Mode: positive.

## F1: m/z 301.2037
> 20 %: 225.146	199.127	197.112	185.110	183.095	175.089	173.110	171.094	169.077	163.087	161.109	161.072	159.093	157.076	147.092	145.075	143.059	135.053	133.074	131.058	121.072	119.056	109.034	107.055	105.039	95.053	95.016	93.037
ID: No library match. No confident formula. Observed at 247 s.

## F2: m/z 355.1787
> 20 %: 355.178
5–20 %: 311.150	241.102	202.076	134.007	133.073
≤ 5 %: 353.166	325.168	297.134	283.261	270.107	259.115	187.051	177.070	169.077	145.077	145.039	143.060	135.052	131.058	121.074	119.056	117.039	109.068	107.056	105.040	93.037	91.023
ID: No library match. No confident formula. Mass differences fit CH2O to 325.168. Fragments with one fitting formula: 169.077 C11H9N2+. Observed at 249 s.

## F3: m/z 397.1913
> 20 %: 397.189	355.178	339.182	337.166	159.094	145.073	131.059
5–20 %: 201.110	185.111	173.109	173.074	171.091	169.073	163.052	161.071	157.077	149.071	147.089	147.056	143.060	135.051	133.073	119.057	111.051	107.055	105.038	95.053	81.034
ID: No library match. No confident formula. Fragments with one fitting formula: 171.091 C11H11N2+, 81.034 C5H5O+. Observed at 253 s.

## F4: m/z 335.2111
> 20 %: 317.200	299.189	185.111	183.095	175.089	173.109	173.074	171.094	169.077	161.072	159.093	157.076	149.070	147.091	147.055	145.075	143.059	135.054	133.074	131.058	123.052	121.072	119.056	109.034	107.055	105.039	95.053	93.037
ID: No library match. No confident formula. Mass differences fit H2O to 317.200, 2 H2O to 299.189. Fragments with one fitting formula: 145.075 C9H9N2+. Observed at 249 s.

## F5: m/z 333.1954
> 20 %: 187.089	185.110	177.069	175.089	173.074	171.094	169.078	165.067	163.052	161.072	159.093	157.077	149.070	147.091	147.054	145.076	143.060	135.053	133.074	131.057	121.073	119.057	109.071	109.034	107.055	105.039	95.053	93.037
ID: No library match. No confident formula. Fragments with one fitting formula: 145.076 C9H9N2+. Observed at 240 s.

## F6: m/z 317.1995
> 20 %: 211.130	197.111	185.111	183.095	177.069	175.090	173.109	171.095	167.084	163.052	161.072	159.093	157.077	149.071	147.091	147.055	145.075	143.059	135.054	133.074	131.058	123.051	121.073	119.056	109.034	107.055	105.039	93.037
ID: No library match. No confident formula. Fragments with one fitting formula: 145.075 C9H9N2+. Observed at 249 s.

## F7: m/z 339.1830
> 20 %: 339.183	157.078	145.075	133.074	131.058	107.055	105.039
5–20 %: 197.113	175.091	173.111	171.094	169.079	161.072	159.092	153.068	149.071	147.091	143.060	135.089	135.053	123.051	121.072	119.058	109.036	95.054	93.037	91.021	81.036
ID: Tentative composition C19H23N4O2+. This scan alone may not settle the call. Much of the strong signal is not assigned to this ion. Observed at 242 s.

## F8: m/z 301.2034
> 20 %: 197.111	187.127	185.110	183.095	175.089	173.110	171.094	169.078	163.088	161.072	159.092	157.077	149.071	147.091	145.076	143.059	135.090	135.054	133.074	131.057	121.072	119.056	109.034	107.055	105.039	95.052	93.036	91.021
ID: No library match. No confident formula. Fragments with one fitting formula: 145.076 C9H9N2+. Observed at 251 s.

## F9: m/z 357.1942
> 20 %: 357.193 [precursor]	355.179	325.167 [C18H21N4O2+ (CH4O lost)]	311.150 [C17H19N4O2+ (C2H6O lost)]
5–20 %: 339.184	326.171	312.153	297.170	241.104	187.088	183.097	175.089	174.043	169.079	161.071 [C9H9N2O+ (C10H16N2O2 lost)]	157.076	149.071 [C8H9N2O+]	145.076 [C9H9N2+]	143.059	133.073	131.059	119.056	107.053	105.039
≤ 5 %: 171.092 [C11H11N2+ (C8H14N2O3 lost)]	156.068	121.072	91.021
ID: Tentative composition C19H25N4O3+. Another ion of the same compound would help confirm this. Confidence 0.56. Observed at 252 s.

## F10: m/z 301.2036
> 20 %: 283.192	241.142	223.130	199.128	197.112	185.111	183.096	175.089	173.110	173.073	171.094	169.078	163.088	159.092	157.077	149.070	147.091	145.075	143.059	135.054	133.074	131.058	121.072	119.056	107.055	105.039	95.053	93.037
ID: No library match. No confident formula. Mass differences fit H2O to 283.192. Observed at 246 s.

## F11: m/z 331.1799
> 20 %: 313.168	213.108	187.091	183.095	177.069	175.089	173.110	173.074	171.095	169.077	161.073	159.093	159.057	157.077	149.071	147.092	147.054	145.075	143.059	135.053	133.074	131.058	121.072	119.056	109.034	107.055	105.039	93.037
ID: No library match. No confident formula. Mass differences fit H2O to 313.168. Fragments with one fitting formula: 145.075 C9H9N2+. Observed at 250 s.

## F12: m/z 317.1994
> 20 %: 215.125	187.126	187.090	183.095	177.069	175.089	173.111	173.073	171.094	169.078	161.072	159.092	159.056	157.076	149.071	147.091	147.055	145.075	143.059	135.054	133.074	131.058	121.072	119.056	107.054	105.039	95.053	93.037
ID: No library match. No confident formula. Observed at 244 s.

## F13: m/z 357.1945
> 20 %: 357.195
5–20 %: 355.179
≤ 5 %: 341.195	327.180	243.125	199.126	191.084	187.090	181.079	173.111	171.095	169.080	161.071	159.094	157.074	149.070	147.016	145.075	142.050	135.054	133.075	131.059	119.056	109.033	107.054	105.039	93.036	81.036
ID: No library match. Candidate ion formulas, none certain: C17H30N2O4P+, score 0.49. Fragments with one fitting formula: 142.050 C6H8NO3+. Observed at 241 s.

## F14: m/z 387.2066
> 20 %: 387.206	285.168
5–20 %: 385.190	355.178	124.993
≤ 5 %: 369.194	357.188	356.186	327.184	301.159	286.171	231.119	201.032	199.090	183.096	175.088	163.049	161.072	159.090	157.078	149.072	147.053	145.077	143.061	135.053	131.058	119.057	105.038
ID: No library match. Candidate ion formulas, none certain: C17H31N4O4S+, score 0.12. Mass differences fit C2H4O2 to 327.184. Observed at 248 s.

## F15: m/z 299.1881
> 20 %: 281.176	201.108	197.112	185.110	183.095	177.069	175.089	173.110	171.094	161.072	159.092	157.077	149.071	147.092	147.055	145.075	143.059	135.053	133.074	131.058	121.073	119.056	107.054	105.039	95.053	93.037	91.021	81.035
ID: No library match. No confident formula. Mass differences fit H2O to 281.176. Observed at 241 s.

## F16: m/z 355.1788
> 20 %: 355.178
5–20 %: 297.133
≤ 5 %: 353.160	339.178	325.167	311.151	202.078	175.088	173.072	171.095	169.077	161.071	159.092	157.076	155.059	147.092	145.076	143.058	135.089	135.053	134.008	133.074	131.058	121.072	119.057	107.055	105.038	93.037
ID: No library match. No confident formula. Mass differences fit CH2O to 325.167. Fragments with one fitting formula: 145.076 C9H9N2+. Observed at 247 s.

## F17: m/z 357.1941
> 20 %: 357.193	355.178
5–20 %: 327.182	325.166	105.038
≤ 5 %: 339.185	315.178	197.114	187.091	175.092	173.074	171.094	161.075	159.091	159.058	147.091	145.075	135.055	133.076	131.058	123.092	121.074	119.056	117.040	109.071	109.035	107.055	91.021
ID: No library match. Candidate ion formulas, none certain: C17H30N2O4P+, score 0.53. Top candidate: [M+H]+ of C17H29N2O4P. Under C17H30N2O4P+: fragment formulas: 327.182 C16H28N2O3P+, 145.075 C9H9N2+, 135.055 C7H7N2O+, 123.092 C7H11N2+. Mass differences fit CH2O to 327.182. Observed at 243 s.

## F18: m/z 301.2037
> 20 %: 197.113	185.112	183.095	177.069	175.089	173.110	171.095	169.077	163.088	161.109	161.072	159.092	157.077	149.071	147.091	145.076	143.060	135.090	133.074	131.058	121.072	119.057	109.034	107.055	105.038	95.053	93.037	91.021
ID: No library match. No confident formula. Fragments with one fitting formula: 145.076 C9H9N2+. Observed at 240 s.

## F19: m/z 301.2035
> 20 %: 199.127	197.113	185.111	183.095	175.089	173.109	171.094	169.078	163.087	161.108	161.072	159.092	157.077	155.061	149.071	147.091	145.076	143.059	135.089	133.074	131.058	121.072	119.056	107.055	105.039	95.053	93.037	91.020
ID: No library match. No confident formula. Fragments with one fitting formula: 155.061 C10H7N2+, 145.076 C9H9N2+. Observed at 253 s.

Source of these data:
Organism or sample type: Sarcophyton glaucum
MS platform: maXis
Run details: method: C18 reverse phase, ESI positive, maXis; material: soft coral tissue, dried; genotype: clade D; latitude and longitude as deposited: 7.54 N, 134.47 E; extract: dichloromethane-methanol (1:1)
Study: Sarcophyton coral samples from Palau
